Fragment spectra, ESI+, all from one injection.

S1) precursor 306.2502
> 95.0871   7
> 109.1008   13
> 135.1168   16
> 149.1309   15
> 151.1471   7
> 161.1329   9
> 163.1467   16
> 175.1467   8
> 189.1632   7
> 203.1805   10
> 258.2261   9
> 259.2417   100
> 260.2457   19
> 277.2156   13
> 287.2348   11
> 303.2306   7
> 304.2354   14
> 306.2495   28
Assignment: Low-mass fragments fit 109.1008 C8H13+. No confident formula. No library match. Eluted at 7.5 min.

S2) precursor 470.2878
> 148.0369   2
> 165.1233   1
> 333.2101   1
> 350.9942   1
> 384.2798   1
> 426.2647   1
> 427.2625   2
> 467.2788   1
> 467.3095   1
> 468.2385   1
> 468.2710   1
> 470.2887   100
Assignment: Ion formula C26H41NNaO5+; adduct and structure open. This ion alone may not settle the call. Eluted at 7.7 min.

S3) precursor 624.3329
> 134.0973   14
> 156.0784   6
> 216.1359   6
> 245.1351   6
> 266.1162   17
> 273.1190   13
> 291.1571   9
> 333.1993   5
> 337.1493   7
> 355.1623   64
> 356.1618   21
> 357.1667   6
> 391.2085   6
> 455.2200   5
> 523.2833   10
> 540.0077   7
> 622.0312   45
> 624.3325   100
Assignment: Low-mass fragments fit 134.0973 C9H12N+. No confident formula. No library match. Eluted at 7.7 min.

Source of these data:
Organism: Cyanobacteria
Acquired on: maXis
Data set: Cyanobacteria Plate 32 33 34
MassIVE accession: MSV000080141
